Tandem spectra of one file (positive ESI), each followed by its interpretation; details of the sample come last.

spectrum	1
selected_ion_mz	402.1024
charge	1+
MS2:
194.0448:999 "C9H8NO4+"
166.0499:368 "C8H8NO3+"
178.0498:171 "C9H8NO3+"
195.0483:127
110.0604:97 "C6H8NO+"
196.0603:49 "C9H10NO4+"
95.0495:38
167.0535:38
212.0553:36
127.0393:33
193.0862:32
138.0549:30
109.0287:27
150.0550:25
85.0290:23
123.0443:23
149.0471:22
91.0548:20
-> Likely formula C16H19NO11 ([M+H]+, ion C16H20NO11+). This scan alone may not settle the call. Confidence 0.89. tR 2.3 min.

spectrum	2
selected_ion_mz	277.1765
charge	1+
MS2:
172.0967:999 "C8H14NO3+ (loss of C4H11NO2)"
87.0446:563 "C4H7O2+ (loss of C8H18N2O3)"
84.9603:117
173.1017:109
123.1184:105
81.0705:81 "C6H9+ (loss of C6H16N2O5)"
251.1101:70
233.1208:64
158.0832:63
231.1050:58
149.0252:56
187.1147:51
95.0866:48 "C7H11+ (loss of C5H14N2O5)"
215.0741:45
202.1102:43
232.1001:42
159.1194:41
215.1085:26
-> Best ion formula, uncertain: C12H25N2O5+. This scan alone may not settle the call. Confidence 0.88. tR 2.7 min.

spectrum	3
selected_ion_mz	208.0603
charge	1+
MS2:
166.0499:999 "C8H8NO3+ (loss of C2H2O)"
165.0421:746 "C8H7NO3+•"
149.0475:722 "C8H7NO2+•"
120.0446:672 "C7H6NO+ (loss of C3H4O3)"
180.0655:455 "C9H10NO3+ (loss of CO)"
95.0496:394 "C6H7O+ (loss of C4H3NO3)"
208.0604:287 "C10H10NO4+ precursor"
150.0186:275 "C7H4NO3+ (loss of C3H6O)"
178.0498:234 "C9H8NO3+ (loss of CH2O)"
125.0599:219 "C7H9O2+ (loss of C3HNO2)"
167.0535:190
134.0238:176 "C7H4NO2+ (loss of C3H6O2)"
149.0600:175 "C9H9O2+ (loss of CHNO2)"
122.0364:175 "C7H6O2+•"
109.0651:174 "C7H9O+ (loss of C3HNO3)"
79.0549:133 "C6H7+ (loss of C4H3NO4)"
193.0371:131 "C9H7NO4+•"
137.0475:118 "C7H7NO2+•"
-> Best ion formula, uncertain: C10H10NO4+. This scan alone may not settle the call. Confidence 0.79. tR 2.3 min.

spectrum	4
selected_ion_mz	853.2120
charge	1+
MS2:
407.0822:999
169.0471:740 "C6H10NaO4+"
408.0861:248
213.0370:193 "C7H10NaO6+"
259.0422:179
185.0419:130 "C6H10NaO5+"
141.0522:93 "C5H10NaO3+"
438.1085:65
197.0449:52 "C9H9O5+"
216.0298:51 "C11H6NO4+"
170.0528:49
155.0336:43 "C7H7O4+"
111.0067:40
153.0176:40
214.0469:36
409.0963:36
125.0224:35
156.0408:34
-> Likely formula C17H21NO11 ([2M+Na]+, ion C34H42N2NaO22+). This ion alone may not settle the call. Confidence 0.87. tR 2.8 min.

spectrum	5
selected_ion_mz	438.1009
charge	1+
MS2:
169.0471:999 "C6H10NaO4+"
407.0820:472 "C16H18NNaO10+•"
185.0420:152 "C6H10NaO5+"
408.0857:140
141.0522:127 "C5H10NaO3+"
213.0369:123 "C7H10NaO6+"
170.0505:79
216.0266:62 "C9H7NNaO4+"
197.0419:61 "C7H10NaO5+"
155.0314:58 "C5H8NaO4+"
259.0420:53 "C8H12NaO8+ (loss of C9H9NO3)"
156.0393:46
214.0438:43
125.0210:43 "C4H6NaO3+"
111.0055:41 "C3H4NaO3+"
95.0108:40
153.0156:39
107.0107:31
-> Likely formula C17H21NO11 ([M+Na]+, ion C17H21NNaO11+). This ion alone may not settle the call. Confidence 0.87. tR 2.8 min.

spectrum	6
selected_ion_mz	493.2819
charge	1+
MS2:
493.2808:999 "C28H37N4O4+ precursor"
265.0858:392 "C17H13O3+"
155.1179:231 "C8H15N2O+"
209.0808:219 "C11H13O4+"
223.0599:210 "C9H9N3O4+•"
251.0702:153 "C16H11O3+"
119.0494:121 "C8H7O+"
229.2022:115 "C11H25N4O+"
98.0969:110 "C6H12N+"
124.0395:88 "C6H6NO2+"
266.0896:87
268.0811:87
112.1123:84 "C7H14N+"
208.0605:82 "C10H10NO4+"
177.0572:82 "C13H7N+•"
464.2535:80 "C27H34N3O4+ (loss of CH3N)"
120.0577:70 "C8H8O+•"
100.0772:64
-> [M+H]+ of C28H36N4O4; a weak lead is O=C1C2c3cc(ccc3OC2c2ccc(O)cc2)C2CC(O)=NCCCN1CCCCNCCCN2 or something close to it. Confidence 0.51. tR 2.5 min.
Structure candidates for C28H36N4O4 [M+H]+, most likely first: 0.38 O=C1C2c3cc(ccc3OC2c2ccc(O)cc2)C2CC(O)=NCCCN1CCCCNCCCN2; 0.12 O=C1CC2NCCCNCCCCN(CCCN1)C(=O)C=Cc1ccc(O)c(c1)Oc1ccc2cc1; 0.06 O=C1CC2NCCCNCCCCN(CCCN1)C(=O)C1c3c(cccc32)OC1c1ccc(O)cc1; 0.44 other

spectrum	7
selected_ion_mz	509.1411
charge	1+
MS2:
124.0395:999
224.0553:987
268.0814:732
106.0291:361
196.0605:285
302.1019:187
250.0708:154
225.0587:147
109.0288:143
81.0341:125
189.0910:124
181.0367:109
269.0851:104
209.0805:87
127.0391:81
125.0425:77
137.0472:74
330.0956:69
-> Low-mass fragments fit 127.0391 C6H7O3+, 124.0395 C6H6NO2+, 109.0288 C6H5O2+, 81.0341 C5H5O+. Ranked ion formulas (unconfirmed): C22H25N2O12+ (score 0.34, explains 97%); C17H30N2NaO12S+ (score 0.08, explains 100%). tR 2.6 min.

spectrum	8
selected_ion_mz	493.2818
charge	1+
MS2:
209.0807:999 "C11H13O4+"
493.2806:694 "C28H37N4O4+ precursor"
149.0597:390 "C9H9O2+"
177.0545:311 "C10H9O3+"
181.0858:296 "C10H13O3+"
265.0856:274 "C17H13O3+"
331.0811:166
121.0652:144 "C8H9O+"
155.1178:143 "C8H15N2O+"
153.0910:123 "C9H13O2+"
251.0699:110 "C16H11O3+"
210.0842:93
93.0339:88 "C6H5O+"
98.0968:78 "C6H12N+"
125.0598:77 "C7H9O2+"
229.2019:76 "C11H25N4O+"
119.0493:73 "C8H7O+"
464.2546:64 "C27H34N3O4+ (loss of CH3N)"
-> [M+H]+ of C28H36N4O4; a weak lead is O=C1C2c3cc(ccc3OC2c2ccc(O)cc2)C2CC(O)=NCCCN1CCCCNCCCN2 or something close to it. This scan alone may not settle the call. Confidence 0.50. tR 2.6 min.
Structure candidates for C28H36N4O4 [M+H]+, most likely first: 0.28 O=C1C2c3cc(ccc3OC2c2ccc(O)cc2)C2CC(O)=NCCCN1CCCCNCCCN2; 0.10 O=C1CC2NCCCNCCCCN(CCCN1)C(=O)C=Cc1ccc(O)c(c1)Oc1ccc2cc1; 0.09 O=C1CC2NCCCNCCCCN(CCCN1)C(=O)C1c3c(cccc32)OC1c1ccc(O)cc1; 0.05 O=C1CC2NCCCCNCCCN(CCCN1)C(=O)C1c3cc2ccc3OC1c1ccc(O)cc1; 0.48 other

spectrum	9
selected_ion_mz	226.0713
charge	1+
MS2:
166.0499:999 "C8H8NO3+ (loss of C2H4O2)"
110.0604:110 "C6H8NO+ (loss of C4H4O4)"
167.0535:109
95.0496:102 "C6H7O+ (loss of C4H5NO4)"
123.0443:98 "C7H7O2+ (loss of C3H5NO3)"
138.0550:90 "C7H8NO2+ (loss of C3H4O3)"
122.0602:81 "C7H8NO+ (loss of C3H4O4)"
151.0264:47
208.0637:32
165.0422:21
141.0547:20
-> [M+H]+ of C10H11NO5; best candidate, uncertain: HDMBOA, COc1ccc2c(c1)OC(O)C(=O)N2OC. Confidence 0.66. tR 2.6 min.
Structure candidates for C10H11NO5 [M+H]+, most likely first: 0.66 HDMBOA, COc1ccc2c(c1)OC(O)C(=O)N2OC; 0.04 4-hydroxy-2,7-dimethoxy-1,4-benzoxazin-3-one, COc1ccc2c(c1)OC(OC)C(=O)N2O; 0.03 COC(=O)C(=O)Nc1cc(OC)ccc1O (in silico); 0.27 other

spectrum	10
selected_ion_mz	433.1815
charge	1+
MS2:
166.0499:999 "C8H8NO3+"
196.0604:445 "C9H10NO4+"
155.0703:327 "C8H11O3+"
194.0447:193 "C9H8NO4+"
224.0552:123 "C10H10NO5+"
167.0534:111
195.0513:72
181.0393:71
173.0809:70 "C8H13O4+"
226.0717:61 "C10H12NO5+"
217.1104:61
111.0457:52
225.0655:48 "C13H9N2O2+"
123.0446:46 "C7H7O2+"
153.0566:45
156.0735:38
95.0506:34
237.1528:33
-> Likely formula C18H25NO10 ([M+NH4]+, ion C18H29N2O10+). Confidence 0.78. tR 2.6 min.

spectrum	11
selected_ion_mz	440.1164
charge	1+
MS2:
409.0978:999 "C16H20NNaO10+•"
246.0372:676 "C10H9NNaO5+ (loss of C7H14O6)"
169.0471:576 "C6H10NaO4+"
185.0421:397 "C6H10NaO5+"
113.0212:346 "C3H6NaO3+"
157.0472:345 "C5H10NaO4+"
141.0523:344 "C5H10NaO3+"
97.0265:315 "C3H6NaO2+"
95.0109:287 "C3H4NaO2+"
96.0187:268
410.1016:267
125.0211:247 "C4H6NaO3+"
127.0384:244 "C6H7O3+"
230.0423:234 "C10H9NNaO4+"
128.0447:209
231.0474:205 "C7H12NaO7+"
186.0499:191
158.0551:150
-> Likely formula C17H23NO11 ([M+Na]+, ion C17H23NNaO11+). Confidence 0.78. tR 2.4 min.
Structure candidates for C17H23NO11 [M+Na]+, most likely first: 0.44 HDM2BOA-glucoside, COc1ccc2c(c1OC)OC(OC1OC(CO)C(O)C(O)C1O)C(=O)N2OC; 0.56 other

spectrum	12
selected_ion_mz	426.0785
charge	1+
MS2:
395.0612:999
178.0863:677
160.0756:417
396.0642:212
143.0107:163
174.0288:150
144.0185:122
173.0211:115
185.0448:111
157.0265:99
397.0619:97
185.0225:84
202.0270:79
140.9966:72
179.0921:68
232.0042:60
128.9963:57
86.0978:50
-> Unassigned. tR 2.3 min.

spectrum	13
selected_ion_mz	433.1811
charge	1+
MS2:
166.0499:999 "C8H8NO3+"
196.0604:943 "C9H10NO4+"
224.0553:436 "C10H10NO5+"
194.0448:212 "C9H8NO4+"
225.0601:152
181.0369:149 "C8H7NO4+•"
167.0535:109
195.0522:86
153.0545:82 "C8H9O3+"
137.0471:79
226.0726:52
123.0442:48 "C7H7O2+"
271.1075:40 "C15H15N2O3+ (loss of C3H14O7)"
155.0702:39
256.0818:38
208.0605:34
138.0552:31
165.0421:28
-> Likely formula C18H25NO10 ([M+NH4]+, ion C18H29N2O10+). Confidence 0.81. tR 2.3 min.

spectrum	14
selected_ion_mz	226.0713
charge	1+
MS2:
166.0499:999 "C8H8NO3+ (loss of C2H4O2)"
110.0604:125 "C6H8NO+ (loss of C4H4O4)"
95.0496:114 "C6H7O+ (loss of C4H5NO4)"
167.0535:112
138.0550:102 "C7H8NO2+ (loss of C3H4O3)"
123.0443:102 "C7H7O2+ (loss of C3H5NO3)"
122.0602:81 "C7H8NO+ (loss of C3H4O4)"
151.0264:45
208.0636:33
165.0421:20
-> [M+H]+ of C10H11NO5; best candidate, uncertain: HDMBOA, COc1ccc2c(c1)OC(O)C(=O)N2OC. Confidence 0.66. tR 2.7 min.
Structure candidates for C10H11NO5 [M+H]+, most likely first: 0.66 HDMBOA, COc1ccc2c(c1)OC(O)C(=O)N2OC; 0.04 4-hydroxy-2,7-dimethoxy-1,4-benzoxazin-3-one, COc1ccc2c(c1)OC(OC)C(=O)N2O; 0.03 COC(=O)C(=O)Nc1cc(OC)ccc1O (in silico); 0.27 other

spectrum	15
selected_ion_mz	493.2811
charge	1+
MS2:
493.2808:999 "C28H37N4O4+ precursor"
265.0856:354 "C17H13O3+"
155.1178:229 "C8H15N2O+"
251.0701:137 "C16H11O3+"
229.2021:116 "C11H25N4O+"
119.0494:107 "C8H7O+"
98.0968:95 "C6H12N+"
266.0891:89
464.2536:83 "C27H34N3O4+ (loss of CH3N)"
120.0576:77 "C8H8O+•"
100.0761:65 "C5H10NO+"
214.1914:64 "C11H24N3O+"
112.1123:62 "C7H14N+"
322.1439:54 "C20H20NO3+ (loss of C8H17N3O)"
212.1757:47 "C11H22N3O+"
129.1387:45 "C7H17N2+"
450.2378:43 "C26H32N3O4+ (loss of C2H5N)"
419.1964:42 "C25H27N2O4+ (loss of C3H10N2)"
-> [M+H]+ of C28H36N4O4; a weak lead is O=C1CC2NCCCNCCCCN(CCCN1)C(=O)C1c3c(cccc32)OC1c1ccc(O)cc1 or something close to it. Confidence 0.51. tR 2.4 min.
Structure candidates for C28H36N4O4 [M+H]+, most likely first: 0.27 O=C1C2c3cc(ccc3OC2c2ccc(O)cc2)C2CC(O)=NCCCN1CCCCNCCCN2; 0.15 O=C1CC2NCCCNCCCCN(CCCN1)C(=O)C=Cc1ccc(O)c(c1)Oc1ccc2cc1; 0.14 O=C1CC2NCCCNCCCCN(CCCN1)C(=O)C1c3c(cccc32)OC1c1ccc(O)cc1; 0.44 other

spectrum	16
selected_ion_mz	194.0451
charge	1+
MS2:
166.0499:999 "C8H8NO3+ (loss of CO)"
194.0448:139 "C9H8NO4+ precursor"
110.0604:118 "C6H8NO+ (loss of C3O3)"
167.0533:101
177.0546:95
178.0495:77
95.0496:76 "C6H7O+ (loss of C3HNO3)"
145.0284:58
150.0550:54 "C8H8NO2+ (loss of CO2)"
123.0443:46 "C7H7O2+ (loss of C2HNO2)"
122.0602:45 "C7H8NO+ (loss of C2O3)"
137.0471:45
151.0264:40
138.0550:38
161.0597:25
153.0545:21
114.1280:20
-> Ion formula C9H8NO4+; adduct and structure open. Confidence 1.00. tR 2.5 min.
Structure candidates, most likely first: 0.30 DIMBOA, COc1ccc2c(c1)OC(O)C(=O)N2O as [M+H-H2O]+; 0.05 6-methoxy-2-oxo-1,3-benzoxazole-3-carbaldehyde, COc1ccc2c(c1)oc(=O)n2C=O as [M+H]+; 0.65 other

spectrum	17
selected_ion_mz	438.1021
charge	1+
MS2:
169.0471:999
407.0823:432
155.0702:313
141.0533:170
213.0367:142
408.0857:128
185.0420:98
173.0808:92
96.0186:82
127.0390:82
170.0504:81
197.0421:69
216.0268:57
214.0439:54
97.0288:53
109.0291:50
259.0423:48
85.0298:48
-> Low-mass fragments fit 127.0390 C6H7O3+, 109.0291 C6H5O2+, 97.0288 C5H5O2+. tR 2.7 min.

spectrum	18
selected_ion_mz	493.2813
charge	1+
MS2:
493.2811:999 "C28H37N4O4+ precursor"
265.0858:345 "C17H13O3+"
155.1179:218 "C8H15N2O+"
251.0702:133 "C16H11O3+"
229.2024:105 "C11H25N4O+"
98.0969:100 "C6H12N+"
119.0494:97 "C8H7O+"
209.0807:93 "C11H13O4+"
223.0597:85 "C9H9N3O4+•"
464.2545:78 "C27H34N3O4+ (loss of CH3N)"
266.0895:72
120.0575:65 "C8H8O+•"
100.0761:62 "C5H10NO+"
450.2377:58 "C26H32N3O4+ (loss of C2H5N)"
112.1124:55 "C7H14N+"
214.1915:53 "C11H24N3O+"
322.1434:46 "C20H20NO3+ (loss of C8H17N3O)"
129.1388:44 "C7H17N2+"
-> [M+H]+ of C28H36N4O4; a weak lead is O=C1CC2NCCCNCCCCN(CCCN1)C(=O)C1c3c(cccc32)OC1c1ccc(O)cc1 or something close to it. Confidence 0.51. tR 2.5 min.
Structure candidates for C28H36N4O4 [M+H]+, most likely first: 0.27 O=C1C2c3cc(ccc3OC2c2ccc(O)cc2)C2CC(O)=NCCCN1CCCCNCCCN2; 0.15 O=C1CC2NCCCNCCCCN(CCCN1)C(=O)C=Cc1ccc(O)c(c1)Oc1ccc2cc1; 0.14 O=C1CC2NCCCNCCCCN(CCCN1)C(=O)C1c3c(cccc32)OC1c1ccc(O)cc1; 0.44 other

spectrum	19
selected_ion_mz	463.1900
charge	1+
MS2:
196.0605:999 "C9H10NO4+"
224.0555:243 "C10H10NO5+"
152.0707:168 "C8H10NO2+"
225.0628:154 "C10H11NO5+•"
181.0368:139 "C8H7NO4+•"
197.0638:110
153.0545:97 "C8H9O3+"
256.0822:64 "C11H14NO6+"
137.0490:59
301.1227:55
387.1251:35
238.0750:32
283.1119:30
166.0515:23
168.0671:23
127.0398:22
-> Likely formula C19H27NO11 ([M+NH4]+, ion C19H31N2O11+). Confidence 0.74. tR 2.3 min.

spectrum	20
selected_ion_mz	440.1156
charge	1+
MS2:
409.0978:999 "C16H20NNaO10+•"
246.0371:728 "C10H9NNaO5+ (loss of C7H14O6)"
169.0471:544 "C6H10NaO4+"
185.0420:417 "C6H10NaO5+"
157.0493:361 "C7H9O4+"
96.0187:337
97.0265:323 "C3H6NaO2+"
113.0212:319 "C3H6NaO3+"
141.0522:314 "C5H10NaO3+"
410.1020:288
125.0211:265 "C4H6NaO3+"
127.0368:261 "C4H8NaO3+"
95.0108:252 "C3H4NaO2+"
266.9825:248
186.0497:239
230.0422:226 "C10H9NNaO4+"
128.0445:177
231.0473:164 "C7H12NaO7+"
-> Likely formula C17H23NO11 ([M+Na]+, ion C17H23NNaO11+). Confidence 0.78. tR 2.3 min.
Structure candidates for C17H23NO11 [M+Na]+, most likely first: 0.44 HDM2BOA-glucoside, COc1ccc2c(c1OC)OC(OC1OC(CO)C(O)C(O)C1O)C(=O)N2OC; 0.56 other

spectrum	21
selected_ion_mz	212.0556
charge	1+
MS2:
166.0499:999 "C8H8NO3+ (loss of CH2O2)"
194.0448:731 "C9H8NO4+ (loss of H2O)"
110.0604:307 "C6H8NO+ (loss of C3H2O4)"
167.0703:202
95.0496:190 "C6H7O+ (loss of C3H3NO4)"
138.0550:133 "C7H8NO2+ (loss of C2H2O3)"
123.0443:119 "C7H7O2+ (loss of C2H3NO3)"
167.0535:110
122.0603:109 "C7H8NO+ (loss of C2H2O4)"
195.0484:94
149.0599:72
151.0265:69
181.0858:69
149.0472:47
84.9602:32
168.0737:32
121.0651:26
111.0636:24
-> [M+H]+ of C9H9NO5, probably DIMBOA, COc1ccc2c(c1)OC(O)C(=O)N2O. Confidence 0.78. tR 2.5 min.
Structure candidates for C9H9NO5 [M+H]+, most likely first: 0.78 DIMBOA, COc1ccc2c(c1)OC(O)C(=O)N2O; 0.22 other

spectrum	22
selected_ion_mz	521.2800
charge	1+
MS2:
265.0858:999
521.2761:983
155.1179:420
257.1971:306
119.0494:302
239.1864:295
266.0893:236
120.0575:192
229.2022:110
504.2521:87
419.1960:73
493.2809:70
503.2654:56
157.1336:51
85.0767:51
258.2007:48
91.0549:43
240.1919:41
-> Low-mass fragments fit 157.1336 C8H17N2O+, 85.0767 C4H9N2+. Ranked ion formulas (unconfirmed): C26H41N4O5S+ (score 0.24, explains 87%). tR 2.4 min.

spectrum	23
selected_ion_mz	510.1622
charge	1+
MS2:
302.1021:999 "C16H16NO5+"
330.0969:369 "C17H16NO6+ (loss of C6H12O6)"
303.1051:241
331.1000:99
348.1078:78 "C17H18NO7+ (loss of C6H10O5)"
189.0910:57 "C12H13O2+"
85.0290:39
242.0811:32
287.0782:30
270.0804:29
207.1047:28
349.1117:23
304.1076:21
97.0289:20
-> Likely formula C23H27NO12 ([M+H]+, ion C23H28NO12+). Confidence 0.71. tR 2.7 min.

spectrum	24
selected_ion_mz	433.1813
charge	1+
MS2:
166.0499:999 "C8H8NO3+"
196.0604:621 "C9H10NO4+"
194.0448:204 "C9H8NO4+"
224.0552:139 "C10H10NO5+"
167.0533:107
181.0369:95
195.0521:88
226.0709:58 "C10H12NO5+"
225.0629:51
153.0545:49 "C8H9O3+"
123.0442:42 "C7H7O2+"
137.0471:40
138.0551:30
256.0811:30
155.0703:29
122.0602:25
165.0421:23
208.0599:20
-> Likely formula C18H25NO10 ([M+NH4]+, ion C18H29N2O10+). Confidence 0.81. tR 2.4 min.

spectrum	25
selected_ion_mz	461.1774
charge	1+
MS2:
196.0603:999 "C9H10NO4+"
166.0498:873 "C8H8NO3+"
224.0555:262 "C10H10NO5+"
194.0447:157 "C9H8NO4+"
181.0372:146 "C8H7NO4+•"
238.0709:136 "C11H12NO5+"
195.0529:134 "C9H9NO4+•"
167.0531:113
178.0525:97
225.0627:95
127.0391:83 "C6H7O3+"
153.0567:82
124.0395:77 "C6H6NO2+"
163.0264:76
179.0580:73
268.0808:70
109.0289:62 "C6H5O2+"
256.0851:55
-> Likely formula C19H25NO11 ([M+NH4]+, ion C19H29N2O11+). This scan alone may not settle the call. Confidence 0.72. tR 2.7 min.

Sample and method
Source: Zea mays
Mass spectrometer: Q-Exactive
Run details: health: infected; method: Q-Exactive LC-MS/MS
Title: 3D-Maize I
Repository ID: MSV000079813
